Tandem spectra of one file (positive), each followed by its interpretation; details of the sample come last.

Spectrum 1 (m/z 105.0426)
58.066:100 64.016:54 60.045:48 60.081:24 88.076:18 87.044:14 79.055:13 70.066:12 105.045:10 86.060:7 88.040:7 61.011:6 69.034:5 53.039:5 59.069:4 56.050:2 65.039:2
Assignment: Ion formula C4H6N2Na+; adduct and structure open. This ion alone may not settle the call. Much of the strong signal is not assigned to this ion. RT 279 s.

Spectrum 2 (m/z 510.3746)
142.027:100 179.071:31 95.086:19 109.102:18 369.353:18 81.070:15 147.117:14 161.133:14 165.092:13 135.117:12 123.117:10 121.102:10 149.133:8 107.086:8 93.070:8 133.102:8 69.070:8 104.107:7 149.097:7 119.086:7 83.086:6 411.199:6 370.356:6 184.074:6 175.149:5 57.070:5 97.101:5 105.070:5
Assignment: By mass alone: 161.133 C12H17+, 149.133 C11H17+, 149.097 C10H13O+, 147.117 C11H15+, 135.117 C10H15+, 133.102 C10H13+, 123.117 C9H15+, 121.102 C9H13+, 119.086 C9H11+, 109.102 C8H13+, 107.086 C8H11+, 105.070 C8H9+, 104.107 C5H14NO+, 97.101 C7H13+, 95.086 C7H11+, 93.070 C7H9+, 83.086 C6H11+, 81.070 C6H9+, 69.070 C5H9+, 57.070 C4H9+. Candidate ion formulas, none certain: C26H57NO4PS+ 0.11. RT 276 s.

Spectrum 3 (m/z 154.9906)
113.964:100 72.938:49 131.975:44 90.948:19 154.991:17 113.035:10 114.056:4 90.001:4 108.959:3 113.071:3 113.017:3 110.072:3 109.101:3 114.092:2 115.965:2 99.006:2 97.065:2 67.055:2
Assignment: Reads as inorganic or metal-containing ion. RT 284 s.

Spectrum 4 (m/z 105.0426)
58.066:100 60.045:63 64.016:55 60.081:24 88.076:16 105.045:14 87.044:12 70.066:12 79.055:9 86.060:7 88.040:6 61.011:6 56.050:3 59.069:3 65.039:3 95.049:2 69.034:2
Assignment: Ion formula C4H6N2Na+; adduct and structure open. This ion alone may not settle the call. RT 256 s.

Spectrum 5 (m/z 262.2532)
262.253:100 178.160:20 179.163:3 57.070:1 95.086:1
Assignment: Ion C18H32N+, likely [M+H]+ of C18H31N; structure open. RT 266 s.
Candidates for C18H31N [M+H]+, with the chance of each: 0.12 N,N-dihexylaniline, CCCCCCN(CCCCCC)c1ccccc1; 0.88 something else
Assigned peaks: m/z 178.160 C12H20N+ (loss of C6H12); m/z 262.253 C18H32N+ precursor

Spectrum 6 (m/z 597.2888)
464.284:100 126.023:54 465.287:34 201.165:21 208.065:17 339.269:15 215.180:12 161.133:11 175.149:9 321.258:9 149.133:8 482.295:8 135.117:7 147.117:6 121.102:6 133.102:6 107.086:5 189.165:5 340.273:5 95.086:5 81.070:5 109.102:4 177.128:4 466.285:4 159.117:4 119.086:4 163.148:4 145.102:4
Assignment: Ion formula C26H49N2O9S2+; adduct and structure open. RT 258 s.

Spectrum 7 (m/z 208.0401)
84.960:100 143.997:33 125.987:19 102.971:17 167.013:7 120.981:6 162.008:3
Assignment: Reads as calcium adduct ion (CaC7H10N3O2+). RT 260 s.

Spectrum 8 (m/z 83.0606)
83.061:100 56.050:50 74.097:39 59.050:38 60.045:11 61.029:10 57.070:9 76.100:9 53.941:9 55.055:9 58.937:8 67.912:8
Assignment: [M+H]+ of C4H6N2; best candidate, uncertain: Fomepizole, Cc1cn[nH]c1. RT 278 s.

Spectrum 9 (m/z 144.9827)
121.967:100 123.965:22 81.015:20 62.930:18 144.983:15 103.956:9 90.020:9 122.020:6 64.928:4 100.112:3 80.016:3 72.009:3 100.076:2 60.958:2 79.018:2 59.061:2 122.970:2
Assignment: Reads as inorganic or metal-containing ion. This scan alone may not settle the call. RT 279 s.

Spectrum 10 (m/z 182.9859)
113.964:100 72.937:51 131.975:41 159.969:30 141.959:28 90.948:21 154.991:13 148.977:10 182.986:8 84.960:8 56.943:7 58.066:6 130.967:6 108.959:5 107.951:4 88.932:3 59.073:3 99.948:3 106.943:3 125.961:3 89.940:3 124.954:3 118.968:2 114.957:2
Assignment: Reads as inorganic or metal-containing ion. RT 261 s.

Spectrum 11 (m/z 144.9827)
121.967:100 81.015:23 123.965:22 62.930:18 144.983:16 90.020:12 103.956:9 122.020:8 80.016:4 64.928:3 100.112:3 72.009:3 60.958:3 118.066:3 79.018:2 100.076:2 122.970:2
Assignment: Reads as inorganic or metal-containing ion. This scan alone may not settle the call. RT 258 s.

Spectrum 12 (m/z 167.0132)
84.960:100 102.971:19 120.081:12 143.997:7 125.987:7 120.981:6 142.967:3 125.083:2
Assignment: Reads as calcium adduct ion (CaC5H7N2O2+). RT 272 s.

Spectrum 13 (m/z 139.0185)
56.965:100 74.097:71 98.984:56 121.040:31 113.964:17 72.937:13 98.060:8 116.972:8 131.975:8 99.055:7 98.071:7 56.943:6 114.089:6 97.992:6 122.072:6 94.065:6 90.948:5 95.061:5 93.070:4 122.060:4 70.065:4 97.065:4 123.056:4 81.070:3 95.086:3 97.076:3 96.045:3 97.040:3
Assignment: Unknown. RT 278 s.

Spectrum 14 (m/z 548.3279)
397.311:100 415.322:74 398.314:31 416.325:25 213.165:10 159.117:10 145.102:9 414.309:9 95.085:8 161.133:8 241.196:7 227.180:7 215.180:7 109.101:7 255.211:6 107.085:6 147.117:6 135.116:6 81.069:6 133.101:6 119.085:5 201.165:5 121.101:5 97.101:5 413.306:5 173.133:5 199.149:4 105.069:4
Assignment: Ion C27H50NO8S+, likely [M+NH4]+ of C27H46O8S; structure open. RT 258 s.

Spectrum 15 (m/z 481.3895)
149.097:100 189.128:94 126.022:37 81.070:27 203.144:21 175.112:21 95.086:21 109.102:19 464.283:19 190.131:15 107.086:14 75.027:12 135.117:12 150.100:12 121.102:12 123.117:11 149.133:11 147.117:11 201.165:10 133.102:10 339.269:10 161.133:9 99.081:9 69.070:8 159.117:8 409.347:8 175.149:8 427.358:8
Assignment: By mass alone: 161.133 C12H17+, 159.117 C12H15+, 149.133 C11H17+, 149.097 C10H13O+, 147.117 C11H15+, 135.117 C10H15+, 133.102 C10H13+, 123.117 C9H15+, 121.102 C9H13+, 109.102 C8H13+, 107.086 C8H11+, 99.081 C6H11O+, 95.086 C7H11+, 81.070 C6H9+, 69.070 C5H9+. RT 275 s.

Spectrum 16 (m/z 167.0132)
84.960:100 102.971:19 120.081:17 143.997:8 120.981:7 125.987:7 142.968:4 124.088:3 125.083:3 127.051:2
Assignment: Reads as calcium adduct ion (CaC5H7N2O2+). RT 283 s.

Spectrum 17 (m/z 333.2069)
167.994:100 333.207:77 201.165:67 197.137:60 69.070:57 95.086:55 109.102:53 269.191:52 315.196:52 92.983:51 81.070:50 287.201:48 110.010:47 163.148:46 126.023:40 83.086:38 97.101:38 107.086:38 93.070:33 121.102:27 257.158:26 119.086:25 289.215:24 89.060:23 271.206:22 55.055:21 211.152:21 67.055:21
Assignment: Tentative composition C20H29O4+. RT 280 s.
Assigned peaks: m/z 55.055 C4H7+; m/z 67.055 C5H7+; m/z 69.070 C5H9+; m/z 81.070 C6H9+; m/z 83.086 C6H11+; m/z 93.070 C7H9+; m/z 95.086 C7H11+; m/z 97.101 C7H13+; m/z 107.086 C8H11+; m/z 109.102 C8H13+; m/z 119.086 C9H11+; m/z 121.102 C9H13+; m/z 163.148 C12H19+ (loss of C8H10O4); m/z 201.165 C15H21+ (loss of C5H8O4); m/z 269.191 C19H25O+ (loss of CH2O2 + H2O); m/z 271.206 C19H27O+ (loss of CH2O3); m/z 287.201 C19H27O2+ (loss of CH2O2); m/z 315.196 C20H27O3+ (loss of H2O); m/z 333.207 C20H29O4+ precursor

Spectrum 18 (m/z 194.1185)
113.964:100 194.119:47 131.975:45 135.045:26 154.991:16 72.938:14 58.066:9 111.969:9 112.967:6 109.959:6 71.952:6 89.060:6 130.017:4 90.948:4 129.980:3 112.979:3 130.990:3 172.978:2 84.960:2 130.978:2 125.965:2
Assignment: Tentative composition C11H16NO2+. This scan alone may not settle the call. Much of the strong signal is not assigned to this ion. RT 274 s.

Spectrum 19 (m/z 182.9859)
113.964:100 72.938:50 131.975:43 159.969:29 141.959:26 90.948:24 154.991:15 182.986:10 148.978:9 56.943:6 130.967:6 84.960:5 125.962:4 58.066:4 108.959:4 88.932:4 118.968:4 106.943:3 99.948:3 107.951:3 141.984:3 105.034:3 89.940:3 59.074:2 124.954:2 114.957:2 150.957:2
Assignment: Reads as inorganic or metal-containing ion. RT 284 s.

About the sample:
Organism: Mus musculus
Mass spectrometer: Q-Exactive
Material: feces
Dataset: assorted dataset
Tags: hypoxia atherosclerosis sleep apnea
